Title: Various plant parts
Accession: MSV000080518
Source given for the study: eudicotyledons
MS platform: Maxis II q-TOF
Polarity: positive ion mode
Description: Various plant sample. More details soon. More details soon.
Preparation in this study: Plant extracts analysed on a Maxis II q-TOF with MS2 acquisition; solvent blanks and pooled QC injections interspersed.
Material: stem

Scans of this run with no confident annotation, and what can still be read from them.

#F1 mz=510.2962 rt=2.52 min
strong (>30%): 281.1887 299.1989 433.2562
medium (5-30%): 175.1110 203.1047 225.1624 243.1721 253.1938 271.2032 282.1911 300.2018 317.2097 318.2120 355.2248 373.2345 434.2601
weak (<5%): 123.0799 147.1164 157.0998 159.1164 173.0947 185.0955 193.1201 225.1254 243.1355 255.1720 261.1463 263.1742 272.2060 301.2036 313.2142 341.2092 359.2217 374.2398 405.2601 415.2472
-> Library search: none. Candidate ion formulas, none certain: C27H45NO6P+ 0.27.

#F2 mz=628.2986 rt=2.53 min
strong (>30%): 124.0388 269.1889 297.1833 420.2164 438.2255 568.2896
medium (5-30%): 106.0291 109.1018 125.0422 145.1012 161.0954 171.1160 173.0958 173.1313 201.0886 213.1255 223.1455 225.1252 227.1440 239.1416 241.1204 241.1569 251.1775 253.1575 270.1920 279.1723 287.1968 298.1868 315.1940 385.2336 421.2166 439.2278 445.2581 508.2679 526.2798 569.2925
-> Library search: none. Candidate ion formulas, none certain: C30H46NO13+ 0.17. Low-mass fragments fit 109.1018 C8H13+.

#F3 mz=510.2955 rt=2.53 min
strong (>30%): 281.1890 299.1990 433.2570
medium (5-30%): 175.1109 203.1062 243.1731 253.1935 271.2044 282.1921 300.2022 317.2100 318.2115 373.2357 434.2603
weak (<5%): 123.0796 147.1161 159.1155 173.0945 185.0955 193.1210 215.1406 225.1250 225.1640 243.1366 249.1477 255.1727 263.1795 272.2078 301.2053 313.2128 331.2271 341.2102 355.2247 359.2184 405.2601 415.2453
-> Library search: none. Candidate ion formulas, none certain: C27H45NO6P+ 0.21.

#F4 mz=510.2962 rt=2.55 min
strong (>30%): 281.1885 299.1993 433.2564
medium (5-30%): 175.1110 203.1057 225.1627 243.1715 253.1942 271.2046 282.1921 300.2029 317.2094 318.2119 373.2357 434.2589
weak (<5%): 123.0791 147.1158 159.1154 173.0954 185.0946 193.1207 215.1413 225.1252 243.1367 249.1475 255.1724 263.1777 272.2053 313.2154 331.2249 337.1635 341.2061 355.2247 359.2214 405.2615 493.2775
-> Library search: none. Candidate ion formulas, none certain: C27H45NO6P+ 0.26.

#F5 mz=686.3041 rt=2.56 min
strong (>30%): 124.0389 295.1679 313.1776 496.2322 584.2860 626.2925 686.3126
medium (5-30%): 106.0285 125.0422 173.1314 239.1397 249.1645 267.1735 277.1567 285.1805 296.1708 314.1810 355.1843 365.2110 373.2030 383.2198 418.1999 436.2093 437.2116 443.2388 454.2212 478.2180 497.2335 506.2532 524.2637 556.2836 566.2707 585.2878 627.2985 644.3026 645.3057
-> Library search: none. Candidate ion formulas, none certain: C32H48NO15+ 0.14.

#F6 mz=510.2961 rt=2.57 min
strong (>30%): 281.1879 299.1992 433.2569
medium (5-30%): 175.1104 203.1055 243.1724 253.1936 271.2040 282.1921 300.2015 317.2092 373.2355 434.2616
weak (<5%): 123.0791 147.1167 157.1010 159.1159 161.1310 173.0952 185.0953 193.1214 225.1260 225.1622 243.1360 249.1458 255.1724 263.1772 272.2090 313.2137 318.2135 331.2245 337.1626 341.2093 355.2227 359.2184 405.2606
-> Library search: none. Candidate ion formulas, none certain: C27H45NO6P+ 0.28.

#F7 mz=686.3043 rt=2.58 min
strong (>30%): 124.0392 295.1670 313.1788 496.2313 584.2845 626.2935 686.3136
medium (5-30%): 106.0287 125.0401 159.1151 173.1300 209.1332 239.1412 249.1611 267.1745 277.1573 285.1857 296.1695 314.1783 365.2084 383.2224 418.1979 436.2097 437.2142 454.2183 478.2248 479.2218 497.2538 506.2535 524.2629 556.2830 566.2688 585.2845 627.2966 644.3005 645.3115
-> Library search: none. Candidate ion formulas, none certain: C32H48NO15+ 0.15.

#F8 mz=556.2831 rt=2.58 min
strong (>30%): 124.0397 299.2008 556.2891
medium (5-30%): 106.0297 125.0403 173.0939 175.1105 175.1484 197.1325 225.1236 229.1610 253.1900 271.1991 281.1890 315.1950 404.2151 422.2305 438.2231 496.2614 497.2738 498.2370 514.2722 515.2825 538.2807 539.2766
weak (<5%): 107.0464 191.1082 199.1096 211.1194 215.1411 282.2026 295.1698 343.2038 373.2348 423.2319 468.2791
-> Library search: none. Formula: undetermined. Mass differences fit C2H2O to 514.2722, C2H4O2 to 496.2614.

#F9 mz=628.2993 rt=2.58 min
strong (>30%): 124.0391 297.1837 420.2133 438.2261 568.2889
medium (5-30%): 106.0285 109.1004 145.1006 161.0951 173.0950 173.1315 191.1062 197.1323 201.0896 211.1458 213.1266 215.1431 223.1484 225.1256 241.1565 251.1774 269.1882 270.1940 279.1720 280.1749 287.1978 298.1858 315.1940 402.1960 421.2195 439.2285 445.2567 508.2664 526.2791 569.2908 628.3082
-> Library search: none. Candidate ion formulas, none certain: C30H46NO13+ 0.11.

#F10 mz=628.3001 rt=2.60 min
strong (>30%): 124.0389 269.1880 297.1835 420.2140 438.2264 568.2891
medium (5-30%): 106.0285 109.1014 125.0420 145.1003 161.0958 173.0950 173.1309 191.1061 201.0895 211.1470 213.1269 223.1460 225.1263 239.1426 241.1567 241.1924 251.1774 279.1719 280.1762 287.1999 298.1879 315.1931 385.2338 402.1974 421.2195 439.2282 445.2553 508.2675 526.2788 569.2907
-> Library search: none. Candidate ion formulas, none certain: C30H46NO13+ 0.09.

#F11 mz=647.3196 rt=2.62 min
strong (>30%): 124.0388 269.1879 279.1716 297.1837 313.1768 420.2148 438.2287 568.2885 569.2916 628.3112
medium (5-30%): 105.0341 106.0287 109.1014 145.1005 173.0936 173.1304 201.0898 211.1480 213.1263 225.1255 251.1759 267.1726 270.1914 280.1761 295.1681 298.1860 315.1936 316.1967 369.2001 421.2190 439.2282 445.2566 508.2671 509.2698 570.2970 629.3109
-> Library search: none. Candidate ion formulas, none certain: C33H47N2O11+ 0.15. Mass differences fit H2O to 629.3109.

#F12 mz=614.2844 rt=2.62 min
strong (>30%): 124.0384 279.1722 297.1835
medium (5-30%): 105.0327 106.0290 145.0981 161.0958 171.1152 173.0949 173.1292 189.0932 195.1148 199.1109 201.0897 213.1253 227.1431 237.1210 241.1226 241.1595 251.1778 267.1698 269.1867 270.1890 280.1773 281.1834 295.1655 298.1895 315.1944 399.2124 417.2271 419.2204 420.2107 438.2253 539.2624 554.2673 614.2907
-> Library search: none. Candidate ion formulas, none certain: C29H44NO13+ 0.11. Mass differences fit C2H4O2 to 554.2673.

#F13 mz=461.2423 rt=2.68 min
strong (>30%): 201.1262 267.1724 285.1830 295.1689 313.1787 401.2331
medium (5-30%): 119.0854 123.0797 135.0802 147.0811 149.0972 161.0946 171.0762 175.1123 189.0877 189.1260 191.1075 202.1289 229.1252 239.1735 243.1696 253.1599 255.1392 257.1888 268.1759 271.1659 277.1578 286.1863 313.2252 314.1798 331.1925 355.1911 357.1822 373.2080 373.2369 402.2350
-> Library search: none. Candidate ion formulas, none certain: C28H33N2O4+ 0.17.

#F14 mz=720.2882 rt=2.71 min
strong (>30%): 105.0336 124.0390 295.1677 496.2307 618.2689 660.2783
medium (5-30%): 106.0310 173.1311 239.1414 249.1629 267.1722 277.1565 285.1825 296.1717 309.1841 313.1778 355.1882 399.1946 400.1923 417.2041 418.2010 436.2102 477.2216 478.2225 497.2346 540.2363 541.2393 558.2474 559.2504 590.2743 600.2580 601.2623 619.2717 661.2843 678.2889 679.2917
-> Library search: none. Candidate ion formulas, none certain: C35H46NO15+ 0.15.

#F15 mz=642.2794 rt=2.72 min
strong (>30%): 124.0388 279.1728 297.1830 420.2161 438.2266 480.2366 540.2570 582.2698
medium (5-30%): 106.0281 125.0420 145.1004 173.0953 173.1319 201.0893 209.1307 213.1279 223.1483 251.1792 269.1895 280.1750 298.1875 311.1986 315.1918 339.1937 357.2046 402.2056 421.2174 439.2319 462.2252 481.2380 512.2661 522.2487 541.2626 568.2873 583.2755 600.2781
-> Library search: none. Candidate ion formulas, none certain: C30H44NO14+ 0.09.

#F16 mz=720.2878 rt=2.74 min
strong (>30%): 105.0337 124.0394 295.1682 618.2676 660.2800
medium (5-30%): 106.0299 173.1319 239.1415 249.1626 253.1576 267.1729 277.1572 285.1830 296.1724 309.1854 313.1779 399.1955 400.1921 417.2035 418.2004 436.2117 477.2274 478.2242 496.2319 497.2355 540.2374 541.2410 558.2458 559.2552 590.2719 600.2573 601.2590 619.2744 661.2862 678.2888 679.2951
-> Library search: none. Candidate ion formulas, none certain: C35H46NO15+ 0.15.
